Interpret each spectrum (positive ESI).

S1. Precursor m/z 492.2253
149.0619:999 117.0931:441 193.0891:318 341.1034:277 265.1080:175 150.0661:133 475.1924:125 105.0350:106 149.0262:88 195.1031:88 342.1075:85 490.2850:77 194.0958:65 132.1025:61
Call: Tentative formulas, best first: C26H35KN3O4+, score 0.50. If right, neutral C26H35N3O4, [M+K]+. Assuming C26H35KN3O4+: assigned ions: 195.1031 C11H15O3+, 193.0891 C11H13O3+, 149.0619 C9H9O2+, 149.0262 C8H5O3+, 132.1025 C6H14NO2+, 117.0931 C6H13O2+, 105.0350 C7H5O+. Observed at 5.1 min.

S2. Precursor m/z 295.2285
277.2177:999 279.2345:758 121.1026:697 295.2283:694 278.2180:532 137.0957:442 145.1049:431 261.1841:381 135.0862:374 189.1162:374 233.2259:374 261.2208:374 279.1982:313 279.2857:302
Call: Ion formula C18H31O3+; adduct and structure open. Observed at 5.1 min.

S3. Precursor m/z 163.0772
163.0766:999[C10H11O2+ precursor] 105.0348:515[C7H5O+] 92.0570:111 145.0604:102 146.0677:87
Call: Ion formula probably C10H11O2+. Possibly formed in the source. Confidence 0.68. Observed at 5.1 min.

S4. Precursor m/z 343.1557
163.0777:999[C10H11O2+] 105.0349:275[C7H5O+] 164.0804:274 213.0540:108 277.2193:106 156.9915:98 229.1428:81 309.2027:80 309.2386:78 153.0940:72[C9H13O2+] 307.2355:70 227.2007:70 121.1021:69[C9H13+] 215.0173:69
Call: Likely Di(propylene glycol) dibenzoate, CC(COCC(C)OC(=O)c1ccccc1)OC(=O)c1ccccc1 or a close isomer (C20H22O5, [M+H]+). Confidence 0.74. Observed at 5.1 min.
Possible structures for C20H22O5 [M+H]+ (probability): Di(propylene glycol) dibenzoate, CC(COCC(C)OC(=O)c1ccccc1)OC(=O)c1ccccc1, p=0.43 | 2-(2-benzoyloxypropoxy)propyl benzoate, CC(COC(=O)c1ccccc1)OCC(C)OC(=O)c1ccccc1, p=0.06 | 3-(3-benzoyloxypropoxy)propyl benzoate, O=C(OCCCOCCCOC(=O)c1ccccc1)c1ccccc1, p=0.05 | none of these, p=0.46

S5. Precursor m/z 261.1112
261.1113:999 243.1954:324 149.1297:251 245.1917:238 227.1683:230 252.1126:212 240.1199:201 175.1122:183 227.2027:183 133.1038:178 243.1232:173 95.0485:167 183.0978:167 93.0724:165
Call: Ion formula C13H18NaO4+; adduct and structure open. Another ion of the same compound would help confirm this. Much of the strong signal is not assigned to this ion. Observed at 5.1 min.

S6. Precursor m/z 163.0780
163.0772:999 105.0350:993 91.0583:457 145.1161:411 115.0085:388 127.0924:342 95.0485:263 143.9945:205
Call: Ion formula C10H11O2+; adduct and structure open. A better scan would help confirm this. Observed at 5.2 min.

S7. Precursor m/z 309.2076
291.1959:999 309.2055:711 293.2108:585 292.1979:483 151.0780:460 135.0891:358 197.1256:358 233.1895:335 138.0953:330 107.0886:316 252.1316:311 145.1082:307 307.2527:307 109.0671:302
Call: Ion formula probably C18H29O4+. Much of the strong signal is not assigned to this ion. Observed at 5.2 min.

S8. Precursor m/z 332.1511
149.0625:999[C9H9O2+] 150.0647:250 105.0340:119[C7H5O+] 295.2330:77 315.2022:75 153.0907:62[C9H13O2+] 261.2183:59 95.0891:50 279.2320:43 139.9586:40 195.1408:40 163.1512:39 119.9768:39 149.0873:38
Call: Ion formula probably C18H22NO5+. Confidence 0.59. Observed at 5.2 min.

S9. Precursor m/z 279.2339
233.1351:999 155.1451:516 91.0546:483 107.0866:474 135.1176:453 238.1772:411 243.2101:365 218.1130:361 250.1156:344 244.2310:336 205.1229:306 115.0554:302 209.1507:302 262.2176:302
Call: Unassigned. Observed at 5.2 min.

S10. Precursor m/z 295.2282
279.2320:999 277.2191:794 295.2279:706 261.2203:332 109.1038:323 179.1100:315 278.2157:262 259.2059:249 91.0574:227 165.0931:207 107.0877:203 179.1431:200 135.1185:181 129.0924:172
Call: Ion formula C18H31O3+; adduct and structure open. Observed at 5.2 min.

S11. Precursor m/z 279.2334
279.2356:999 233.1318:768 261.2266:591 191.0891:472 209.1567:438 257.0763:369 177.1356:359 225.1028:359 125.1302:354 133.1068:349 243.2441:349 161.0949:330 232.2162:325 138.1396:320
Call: Ion formula probably C18H31O2+. A better scan would help confirm this. Much of the strong signal is not assigned to this ion. Observed at 5.2 min.

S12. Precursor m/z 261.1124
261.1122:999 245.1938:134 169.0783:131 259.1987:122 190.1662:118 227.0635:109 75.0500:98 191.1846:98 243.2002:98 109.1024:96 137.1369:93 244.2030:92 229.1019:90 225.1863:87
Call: Ion formula probably C13H18NaO4+. Another ion of the same compound would help confirm this. Observed at 5.2 min.

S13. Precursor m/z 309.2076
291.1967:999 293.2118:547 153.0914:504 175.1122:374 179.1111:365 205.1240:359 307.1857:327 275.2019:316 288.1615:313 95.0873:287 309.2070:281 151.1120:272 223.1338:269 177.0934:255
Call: Ion formula probably C18H29O4+. Observed at 5.3 min.

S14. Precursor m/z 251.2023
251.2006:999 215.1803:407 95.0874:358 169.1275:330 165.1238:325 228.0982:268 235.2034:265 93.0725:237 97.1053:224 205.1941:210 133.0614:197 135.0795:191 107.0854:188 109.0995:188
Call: Ion formula probably C16H27O2+. Much of the strong signal is not assigned to this ion. Observed at 5.4 min.

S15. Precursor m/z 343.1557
163.0776:999[C10H11O2+] 105.0358:388[C7H5O+] 97.1021:110[C7H13+] 201.1148:103[C10H17O4+] 183.0969:101 109.1018:91[C8H13+] 164.0826:90 308.2360:90 119.0886:87 165.1315:85 309.2473:81 137.1039:78 225.1685:77 135.1200:75
Call: Likely Di(propylene glycol) dibenzoate, CC(COCC(C)OC(=O)c1ccccc1)OC(=O)c1ccccc1 or a close isomer (C20H22O5, [M+H]+). Likely class: Benzene and substituted derivatives. Confidence 0.74. Observed at 5.4 min.
Possible structures for C20H22O5 [M+H]+ (probability): Di(propylene glycol) dibenzoate, CC(COCC(C)OC(=O)c1ccccc1)OC(=O)c1ccccc1, p=0.43 | 3-(3-benzoyloxypropoxy)propyl benzoate, O=C(OCCCOCCCOC(=O)c1ccccc1)c1ccccc1, p=0.06 | 2-(2-benzoyloxypropoxy)propyl benzoate, CC(COC(=O)c1ccccc1)OCC(C)OC(=O)c1ccccc1, p=0.05 | none of these, p=0.46

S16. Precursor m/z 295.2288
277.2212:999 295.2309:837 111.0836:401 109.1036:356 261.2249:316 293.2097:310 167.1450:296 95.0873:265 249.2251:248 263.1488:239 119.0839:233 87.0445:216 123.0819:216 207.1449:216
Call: Ion formula C18H31O3+; adduct and structure open. Observed at 5.5 min.

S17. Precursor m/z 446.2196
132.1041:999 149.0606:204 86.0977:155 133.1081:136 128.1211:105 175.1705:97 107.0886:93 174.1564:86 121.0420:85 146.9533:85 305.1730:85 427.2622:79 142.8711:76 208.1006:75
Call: Low-mass fragments fit 86.0977 C5H12N+. Commonly read as 86.0977 (leucine or isoleucine immonium), though other structures fit. Observed at 5.5 min.

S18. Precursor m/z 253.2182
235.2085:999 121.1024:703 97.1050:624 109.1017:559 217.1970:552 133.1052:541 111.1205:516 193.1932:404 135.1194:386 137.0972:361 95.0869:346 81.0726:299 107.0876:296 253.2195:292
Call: Ion formula C16H29O2+; adduct and structure open. Observed at 5.6 min.

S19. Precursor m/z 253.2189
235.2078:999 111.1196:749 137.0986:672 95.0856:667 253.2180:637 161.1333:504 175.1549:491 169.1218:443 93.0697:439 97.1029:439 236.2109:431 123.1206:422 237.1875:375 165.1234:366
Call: Ion formula probably C16H29O2+. Much of the strong signal is not assigned to this ion. Observed at 5.6 min.

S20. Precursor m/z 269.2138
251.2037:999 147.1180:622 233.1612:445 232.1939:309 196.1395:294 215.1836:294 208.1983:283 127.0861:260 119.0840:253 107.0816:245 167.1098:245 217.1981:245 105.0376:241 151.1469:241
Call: Ion formula probably C16H29O3+. Much of the strong signal is not assigned to this ion. Observed at 5.6 min.

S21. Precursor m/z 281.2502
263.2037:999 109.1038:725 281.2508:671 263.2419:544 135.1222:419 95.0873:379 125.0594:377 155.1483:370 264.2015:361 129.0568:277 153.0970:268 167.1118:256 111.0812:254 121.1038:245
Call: Ion formula probably C18H33O2+. Observed at 5.6 min.

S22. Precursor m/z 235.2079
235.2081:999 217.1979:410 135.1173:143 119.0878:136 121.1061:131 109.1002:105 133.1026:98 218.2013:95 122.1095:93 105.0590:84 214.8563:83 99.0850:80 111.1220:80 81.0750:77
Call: Ion formula C16H27O+; adduct and structure open. Observed at 5.6 min.

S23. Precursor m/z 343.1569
163.0784:999[C10H11O2+] 105.0357:379[C7H5O+] 164.0807:231 149.0616:155[C9H9O2+] 121.1019:123[C9H13+] 205.1977:122 307.2622:106 243.2265:101 209.1517:100 150.1028:93 163.0492:92 131.0934:91 147.1223:86 76.0819:83
Call: Likely Di(propylene glycol) dibenzoate, CC(COCC(C)OC(=O)c1ccccc1)OC(=O)c1ccccc1 or a close isomer (C20H22O5, [M+H]+). Confidence 0.74. Observed at 5.6 min.
Possible structures for C20H22O5 [M+H]+ (probability): Di(propylene glycol) dibenzoate, CC(COCC(C)OC(=O)c1ccccc1)OC(=O)c1ccccc1, p=0.43 | 2-(2-benzoyloxypropoxy)propyl benzoate, CC(COC(=O)c1ccccc1)OCC(C)OC(=O)c1ccccc1, p=0.06 | 3-(3-benzoyloxypropoxy)propyl benzoate, O=C(OCCCOCCCOC(=O)c1ccccc1)c1ccccc1, p=0.06 | none of these, p=0.45

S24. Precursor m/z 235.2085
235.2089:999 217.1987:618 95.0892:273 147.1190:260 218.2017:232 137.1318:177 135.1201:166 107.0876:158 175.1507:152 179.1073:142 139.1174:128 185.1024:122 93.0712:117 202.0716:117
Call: Ion formula probably C16H27O+. Observed at 5.6 min.

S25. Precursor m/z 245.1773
217.1474:999[C11H21O4+] 199.1340:286[C11H19O3+] 125.0969:244[C8H13O+] 153.0941:182 218.1446:175 229.1966:155 135.0834:153 85.0641:140[C5H9O+] 183.1063:129 216.8359:126 112.0836:117 109.1006:113[C8H13+] 133.1029:113[C10H13+] 149.0985:109[C10H13O+]
Call: Likely Diethyl azelate, CCOC(=O)CCCCCCCC(=O)OCC or a close isomer (C13H24O4, [M+H]+). Likely class: Fatty Acyls. Confidence 0.74. Observed at 5.7 min.
Possible structures for C13H24O4 [M+H]+ (probability): Diethyl azelate, CCOC(=O)CCCCCCCC(=O)OCC, p=0.43 | diethyl 2-hexylpropanedioate, CCCCCCC(C(=O)OCC)C(=O)OCC, p=0.04 | none of these, p=0.53

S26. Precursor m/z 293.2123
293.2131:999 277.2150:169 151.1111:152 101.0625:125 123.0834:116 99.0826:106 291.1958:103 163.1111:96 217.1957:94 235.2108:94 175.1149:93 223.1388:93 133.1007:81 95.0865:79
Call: Ion formula C18H29O3+; adduct and structure open. A better scan would help confirm this. Observed at 5.7 min.

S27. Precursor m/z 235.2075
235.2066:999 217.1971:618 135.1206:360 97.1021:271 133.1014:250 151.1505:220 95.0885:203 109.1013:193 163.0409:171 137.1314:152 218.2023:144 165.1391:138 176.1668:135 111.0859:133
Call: Ion formula C16H27O+; adduct and structure open. Observed at 5.7 min.

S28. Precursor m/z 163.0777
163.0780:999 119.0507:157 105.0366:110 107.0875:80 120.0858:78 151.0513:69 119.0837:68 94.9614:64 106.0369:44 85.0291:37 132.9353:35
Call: Ion formula C10H11O2+; adduct and structure open. A better scan would help confirm this. Observed at 5.7 min.

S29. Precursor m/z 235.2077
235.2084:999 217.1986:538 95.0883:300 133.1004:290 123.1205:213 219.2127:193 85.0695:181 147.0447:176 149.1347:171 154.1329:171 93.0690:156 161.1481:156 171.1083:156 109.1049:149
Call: Ion formula C16H27O+; adduct and structure open. Observed at 5.7 min.

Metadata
Source: Homo sapiens
Mass spectrometer: maXis
Preparation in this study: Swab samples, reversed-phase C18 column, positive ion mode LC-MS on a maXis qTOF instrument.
Run details: material: swab, ear; method: C18 column, positive mode, maXis
Data set: Surferbiome Morocco
Repository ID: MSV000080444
